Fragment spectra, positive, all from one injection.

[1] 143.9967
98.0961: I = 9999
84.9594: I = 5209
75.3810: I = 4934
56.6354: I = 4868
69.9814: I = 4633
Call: Likely inorganic or metal-containing ion. This scan alone may not settle the call. Confidence 0.78. RT 11.6 min. Collision energy 35.

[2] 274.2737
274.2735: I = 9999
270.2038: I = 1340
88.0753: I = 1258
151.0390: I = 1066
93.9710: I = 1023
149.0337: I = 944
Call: Best ion formula, uncertain: C16H36NO2+. RT 11.6 min. Collision energy 35.

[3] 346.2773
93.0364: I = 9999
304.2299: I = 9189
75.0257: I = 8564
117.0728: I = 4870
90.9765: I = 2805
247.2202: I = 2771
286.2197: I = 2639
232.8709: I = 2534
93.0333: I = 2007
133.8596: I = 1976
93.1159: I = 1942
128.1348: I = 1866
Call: Best ion formula, uncertain: C19H40NO2S+. This scan alone may not settle the call. Confidence 0.78. RT 11.7 min. Collision energy 35.

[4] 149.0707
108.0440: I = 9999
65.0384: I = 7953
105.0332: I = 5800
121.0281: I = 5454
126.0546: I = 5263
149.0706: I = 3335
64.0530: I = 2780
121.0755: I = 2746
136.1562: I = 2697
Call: Best ion formula, uncertain: C8H9N2O+. Confidence 0.84. The spectrum may be mixed. RT 11.7 min. Collision energy 35.

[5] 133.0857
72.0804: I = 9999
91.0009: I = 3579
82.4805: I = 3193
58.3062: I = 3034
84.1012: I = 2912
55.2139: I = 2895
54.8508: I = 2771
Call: Composition C6H13O3+; not identified further. Some main peaks are unassigned, so the spectrum may be mixed. RT 11.6 min. Collision energy 35.

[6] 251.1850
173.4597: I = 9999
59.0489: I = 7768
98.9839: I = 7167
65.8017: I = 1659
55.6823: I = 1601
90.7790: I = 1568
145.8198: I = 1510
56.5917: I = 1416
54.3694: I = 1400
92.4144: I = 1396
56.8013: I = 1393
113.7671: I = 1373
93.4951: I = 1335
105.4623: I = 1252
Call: Best ion formula, uncertain: C12H27O5+. Some main peaks are unassigned, so the spectrum may be mixed. RT 11.6 min. Collision energy 35.

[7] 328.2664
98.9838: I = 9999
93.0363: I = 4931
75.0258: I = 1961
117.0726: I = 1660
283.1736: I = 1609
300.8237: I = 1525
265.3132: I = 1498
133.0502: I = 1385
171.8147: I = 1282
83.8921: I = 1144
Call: Best ion formula, uncertain: C19H38NOS+. Another ion of the same compound would help confirm this. Some main peaks are unassigned, so the spectrum may be mixed. The spectrum may be mixed. RT 11.6 min. Collision energy 35.

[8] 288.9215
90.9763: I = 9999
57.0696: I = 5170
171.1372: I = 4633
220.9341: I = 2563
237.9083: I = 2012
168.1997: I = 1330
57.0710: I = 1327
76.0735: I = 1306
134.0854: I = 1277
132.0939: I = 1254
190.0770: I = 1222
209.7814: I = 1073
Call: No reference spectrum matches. No confident formula. RT 11.7 min. Collision energy 35.

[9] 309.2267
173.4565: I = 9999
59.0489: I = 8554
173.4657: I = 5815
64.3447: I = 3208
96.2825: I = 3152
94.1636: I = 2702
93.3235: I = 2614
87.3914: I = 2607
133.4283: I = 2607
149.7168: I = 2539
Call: Composition C15H33O6+; not identified further. This scan alone may not settle the call. Some main peaks are unassigned, so the spectrum may be mixed. RT 11.7 min. Collision energy 35.

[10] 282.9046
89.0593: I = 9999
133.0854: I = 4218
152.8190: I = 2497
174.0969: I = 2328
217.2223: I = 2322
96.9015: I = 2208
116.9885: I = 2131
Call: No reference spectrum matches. No confident formula. The spectrum may be mixed. RT 11.7 min. Collision energy 35.

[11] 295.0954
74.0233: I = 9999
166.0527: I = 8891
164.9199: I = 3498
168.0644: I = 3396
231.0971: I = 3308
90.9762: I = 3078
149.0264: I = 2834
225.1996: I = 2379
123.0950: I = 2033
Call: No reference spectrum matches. No confident formula. Mass differences fit C5H7NO3 to 166.0527. The spectrum may be mixed. RT 11.6 min. Collision energy 35.

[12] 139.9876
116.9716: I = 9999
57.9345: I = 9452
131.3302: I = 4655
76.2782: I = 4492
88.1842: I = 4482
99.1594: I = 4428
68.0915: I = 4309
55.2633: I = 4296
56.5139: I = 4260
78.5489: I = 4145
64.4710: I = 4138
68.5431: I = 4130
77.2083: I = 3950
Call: Likely inorganic or metal-containing ion. This scan alone may not settle the call. Confidence 0.78. RT 11.7 min. Collision energy 35.

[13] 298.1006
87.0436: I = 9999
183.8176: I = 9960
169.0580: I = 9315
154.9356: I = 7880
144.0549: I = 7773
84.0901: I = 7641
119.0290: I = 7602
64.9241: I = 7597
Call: Composition C10H17N3NaO6+; not identified further. Another ion of the same compound would help confirm this. Some main peaks are unassigned, so the spectrum may be mixed. The spectrum may be mixed. RT 11.7 min. Collision energy 35.

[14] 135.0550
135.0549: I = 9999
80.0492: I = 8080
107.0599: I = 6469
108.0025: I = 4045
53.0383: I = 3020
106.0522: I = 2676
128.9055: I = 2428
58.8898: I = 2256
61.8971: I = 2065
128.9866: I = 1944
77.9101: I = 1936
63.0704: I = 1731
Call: Composition C7H7N2O+; not identified further. This scan alone may not settle the call. Confidence 0.98. RT 11.6 min. Collision energy 35.

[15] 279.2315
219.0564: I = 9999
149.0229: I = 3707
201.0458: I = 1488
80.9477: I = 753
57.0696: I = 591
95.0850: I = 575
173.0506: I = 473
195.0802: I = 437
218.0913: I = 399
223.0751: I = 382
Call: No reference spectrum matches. No confident formula. The spectrum may be mixed. RT 11.6 min. Collision energy 35.

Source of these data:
Sample origin: Homo sapiens
Acquired on: Obitrap ID-X Tribrid
Method: HILIC, positive ESI, metabolomics
Clinical group: deceased body donor
Decomposition stage: Skeletonised
Material: tibial bone
Time: 219 days post-mortem
Project: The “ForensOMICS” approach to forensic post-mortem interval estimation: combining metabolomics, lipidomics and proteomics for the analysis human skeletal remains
